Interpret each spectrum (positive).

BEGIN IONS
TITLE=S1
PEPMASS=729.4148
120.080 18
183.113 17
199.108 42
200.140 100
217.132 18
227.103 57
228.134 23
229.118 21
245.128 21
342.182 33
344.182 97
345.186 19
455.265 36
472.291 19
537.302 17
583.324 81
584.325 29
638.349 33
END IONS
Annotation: Neutral losses: C3H9NO2 to 638.349. Small ions: 120.080 C8H10N+. Often a marker: 120.080 (phenylalanine immonium); isomers are possible. No confident formula. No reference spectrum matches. RT = 347 s

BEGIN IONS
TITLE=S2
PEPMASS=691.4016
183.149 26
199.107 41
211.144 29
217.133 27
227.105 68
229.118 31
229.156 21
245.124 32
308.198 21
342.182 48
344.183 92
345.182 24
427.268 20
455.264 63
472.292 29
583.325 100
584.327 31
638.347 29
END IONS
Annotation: No confident formula. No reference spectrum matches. RT = 349 s

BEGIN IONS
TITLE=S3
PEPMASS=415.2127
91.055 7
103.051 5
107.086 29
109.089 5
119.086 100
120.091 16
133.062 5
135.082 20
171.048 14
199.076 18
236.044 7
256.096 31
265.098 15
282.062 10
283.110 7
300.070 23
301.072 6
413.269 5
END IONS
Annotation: Likely formula C24H30O6 ([M+H]+, ion C24H31O6+). RT = 368 s

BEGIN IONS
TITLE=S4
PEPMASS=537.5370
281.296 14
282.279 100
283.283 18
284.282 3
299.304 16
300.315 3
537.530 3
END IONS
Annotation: [M+H]+ of C34H68N2O2; a weak lead is N-[2-(hexadecanoylamino)ethyl]hexadecanamide, CCCCCCCCCCCCCCCC(=O)NCCNC(=O)CCCCCCCCCCCCCCC or something close to it. Class: Fatty Acyls. RT = 382 s.
Ranked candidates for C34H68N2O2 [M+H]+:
N-[2-(hexadecanoylamino)ethyl]hexadecanamide, CCCCCCCCCCCCCCCC(=O)NCCNC(=O)CCCCCCCCCCCCCCC, p=0.67
other, p=0.33
Fragment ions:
m/z 282.279 C18H36NO+
m/z 299.304 C18H39N2O+
m/z 537.530 C34H69N2O2+ precursor

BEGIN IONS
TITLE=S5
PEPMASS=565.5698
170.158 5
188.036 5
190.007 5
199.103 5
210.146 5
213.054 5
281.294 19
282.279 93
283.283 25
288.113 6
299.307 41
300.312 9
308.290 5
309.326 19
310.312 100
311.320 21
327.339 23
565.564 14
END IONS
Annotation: Ion formula C36H73N2O2+; adduct and structure open. This scan alone may not settle the call. RT = 383 s.
Fragment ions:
m/z 210.146 C12H20NO2+
m/z 281.294 C18H37N2+
m/z 282.279 C18H36NO+
m/z 299.307 C18H39N2O+
m/z 309.326 C20H41N2+
m/z 565.564 C36H73N2O2+ precursor

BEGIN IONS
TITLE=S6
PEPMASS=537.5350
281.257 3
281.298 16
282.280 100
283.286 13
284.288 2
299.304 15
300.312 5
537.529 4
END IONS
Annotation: [M+H]+ of C34H68N2O2; a weak lead is N-[2-(hexadecanoylamino)ethyl]hexadecanamide, CCCCCCCCCCCCCCCC(=O)NCCNC(=O)CCCCCCCCCCCCCCC or something close to it. Class: Fatty Acyls. RT = 386 s.
Ranked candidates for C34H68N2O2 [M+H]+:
N-[2-(hexadecanoylamino)ethyl]hexadecanamide, CCCCCCCCCCCCCCCC(=O)NCCNC(=O)CCCCCCCCCCCCCCC, p=0.68
other, p=0.32
Fragment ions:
m/z 282.280 C18H36NO+
m/z 299.304 C18H39N2O+
m/z 537.529 C34H69N2O2+ precursor

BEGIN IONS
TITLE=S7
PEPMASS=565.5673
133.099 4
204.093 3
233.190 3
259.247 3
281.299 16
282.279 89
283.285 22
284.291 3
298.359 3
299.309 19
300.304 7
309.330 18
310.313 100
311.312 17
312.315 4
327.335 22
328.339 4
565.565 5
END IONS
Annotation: Ion formula C36H73N2O2+; adduct and structure open. This scan alone may not settle the call. RT = 389 s

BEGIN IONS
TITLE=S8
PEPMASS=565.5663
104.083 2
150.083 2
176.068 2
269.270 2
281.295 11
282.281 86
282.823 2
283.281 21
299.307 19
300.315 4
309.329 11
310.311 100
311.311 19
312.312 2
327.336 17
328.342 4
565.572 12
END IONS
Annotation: Ion formula C36H73N2O2+; adduct and structure open. This scan alone may not settle the call. RT = 391 s

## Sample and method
Sample origin: Staphylococcus aureus
Instrument: impact
Medium: CA-MHB
Time: 1.5 h
Method: positive polarity, MS2
Strain: TCH1516
Data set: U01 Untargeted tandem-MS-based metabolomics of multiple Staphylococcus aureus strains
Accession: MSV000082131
